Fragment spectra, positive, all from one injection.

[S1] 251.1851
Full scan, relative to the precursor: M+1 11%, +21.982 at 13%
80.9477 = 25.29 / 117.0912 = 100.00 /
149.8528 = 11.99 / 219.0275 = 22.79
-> Ion formula probably C12H27O5+. Elutes at 0.5 min. CE 30.
Peaks: 117.0912 C6H13O2+
Chance of each structure for C12H26O5 [M+H]+: 3,6,9,12,15-Pentaoxaheptadecane, CCOCCOCCOCCOCCOCC 11%; Tetrapropylene glycol, CC(O)COC(C)COC(C)COC(C)CO 5%; not listed 84%

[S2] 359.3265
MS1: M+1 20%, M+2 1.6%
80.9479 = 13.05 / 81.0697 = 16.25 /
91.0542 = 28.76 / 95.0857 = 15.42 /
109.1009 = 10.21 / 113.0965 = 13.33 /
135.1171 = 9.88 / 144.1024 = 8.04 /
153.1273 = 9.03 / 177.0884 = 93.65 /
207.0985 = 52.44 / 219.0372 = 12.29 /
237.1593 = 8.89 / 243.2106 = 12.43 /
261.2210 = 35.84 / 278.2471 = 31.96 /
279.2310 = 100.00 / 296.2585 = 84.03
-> Ion formula probably C20H43N2O3+. The call may need more than this one scan. Much of the strong signal is not assigned to this ion. Elutes at 0.5 min. CE 30.

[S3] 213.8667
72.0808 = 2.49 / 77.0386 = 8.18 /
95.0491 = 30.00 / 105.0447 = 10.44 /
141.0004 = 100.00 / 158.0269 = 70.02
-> Formula: undetermined. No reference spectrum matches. The spectrum may be mixed. Elutes at 0.6 min. CE 30.

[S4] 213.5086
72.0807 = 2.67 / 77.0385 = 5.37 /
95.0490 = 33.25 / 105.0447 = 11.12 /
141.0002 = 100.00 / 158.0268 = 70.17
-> Formula: undetermined. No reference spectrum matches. Elutes at 0.6 min. CE 30.

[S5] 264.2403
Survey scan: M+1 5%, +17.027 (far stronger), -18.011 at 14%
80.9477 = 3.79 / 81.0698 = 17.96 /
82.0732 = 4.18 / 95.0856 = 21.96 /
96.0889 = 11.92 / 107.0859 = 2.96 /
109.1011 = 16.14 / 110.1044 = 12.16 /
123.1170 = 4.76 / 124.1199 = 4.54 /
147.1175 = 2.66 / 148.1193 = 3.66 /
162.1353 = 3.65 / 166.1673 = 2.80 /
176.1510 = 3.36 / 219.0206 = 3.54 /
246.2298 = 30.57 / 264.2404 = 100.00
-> Composition C18H31O+; not identified further. What was isolated is the M+1 isotope of that ion. Elutes at 1.9 min. CE 30.

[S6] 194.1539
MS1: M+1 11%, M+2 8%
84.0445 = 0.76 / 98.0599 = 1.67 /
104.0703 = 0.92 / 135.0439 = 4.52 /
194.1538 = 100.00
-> Ion formula probably C12H20NO+. The call may need more than this one scan. Elutes at 3.1 min. CE 30.

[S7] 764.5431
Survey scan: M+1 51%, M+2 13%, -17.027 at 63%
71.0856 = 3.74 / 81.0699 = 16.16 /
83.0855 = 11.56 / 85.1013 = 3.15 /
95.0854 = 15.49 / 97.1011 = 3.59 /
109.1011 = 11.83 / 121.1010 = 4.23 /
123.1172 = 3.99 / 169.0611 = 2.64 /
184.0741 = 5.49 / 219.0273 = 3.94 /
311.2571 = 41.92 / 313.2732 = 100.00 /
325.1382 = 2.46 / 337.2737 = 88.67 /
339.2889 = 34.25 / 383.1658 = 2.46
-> Ion formula probably C40H79NO10P+. Likely class: Glycerophospholipids. Elutes at 4.1 min. CE 30.
Peaks: 339.2889 C21H39O3+; 337.2737 C21H37O3+; 313.2732 C19H37O3+; 311.2571 C19H35O3+; 184.0741 C5H15NO4P+; 121.1010 C9H13+; 109.1011 C8H13+; 95.0854 C7H11+; 83.0855 C6H11+; 81.0699 C6H9+

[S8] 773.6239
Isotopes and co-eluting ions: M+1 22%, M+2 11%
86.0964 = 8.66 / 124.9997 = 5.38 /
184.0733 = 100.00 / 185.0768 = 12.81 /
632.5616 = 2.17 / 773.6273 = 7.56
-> Lipid PC O-36:2 (C44H86NO7P, [M+H]+); chains and positions are not fixed. What was isolated is the M+1 isotope of that ion. Elutes at 5.9 min. CE 30.

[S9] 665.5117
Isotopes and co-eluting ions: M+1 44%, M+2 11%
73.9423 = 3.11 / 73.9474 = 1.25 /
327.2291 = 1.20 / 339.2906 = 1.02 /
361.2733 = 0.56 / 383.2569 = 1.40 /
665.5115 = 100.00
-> Ion formula probably C41H70NaO5+. Elutes at 6.2 min. CE 30.

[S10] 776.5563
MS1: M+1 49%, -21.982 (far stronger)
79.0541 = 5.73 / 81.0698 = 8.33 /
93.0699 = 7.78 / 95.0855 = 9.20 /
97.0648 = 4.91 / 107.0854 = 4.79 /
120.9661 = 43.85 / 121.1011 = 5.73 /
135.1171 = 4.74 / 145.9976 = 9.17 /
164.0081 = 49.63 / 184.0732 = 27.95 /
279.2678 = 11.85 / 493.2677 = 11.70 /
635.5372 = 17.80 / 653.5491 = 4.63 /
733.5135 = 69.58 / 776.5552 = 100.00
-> Ion formula probably C43H80NNaO7P+. Elutes at 6.2 min. CE 30.
Peaks: 776.5552 C43H80NNaO7P+ precursor; 733.5135 C41H75NaO7P+ loss of C2H5N; 493.2677 C25H43NaO6P+; 279.2678 C19H35O+; 164.0081 C2H8NNaO4P+; 145.9976 C2H6NNaO3P+; 135.1171 C10H15+; 121.1011 C9H13+; 107.0854 C8H11+; 97.0648 C6H9O+; 95.0855 C7H11+; 93.0699 C7H9+; 81.0698 C6H9+; 79.0541 C6H7+

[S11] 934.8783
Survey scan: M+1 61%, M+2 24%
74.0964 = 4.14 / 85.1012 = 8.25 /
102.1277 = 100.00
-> Small ions: 102.1277 C6H16N+, 85.1012 C6H13+. Formula: undetermined. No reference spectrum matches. Elutes at 10.7 min. CE 30.

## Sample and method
Organism: Homo sapiens
Instrument: Thermo Q Exactive HF hybrid Orbitrap
Study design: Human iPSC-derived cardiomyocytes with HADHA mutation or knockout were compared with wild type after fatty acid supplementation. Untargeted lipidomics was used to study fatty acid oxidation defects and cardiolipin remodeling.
Time: 6 days
Genotype: HADHA knockout
Material: iPSC-derived cardiomyocytes
Mass range: lowmz
Treatment: fatty acid supplementation
Method: reversed phase C18, positive mode
Study: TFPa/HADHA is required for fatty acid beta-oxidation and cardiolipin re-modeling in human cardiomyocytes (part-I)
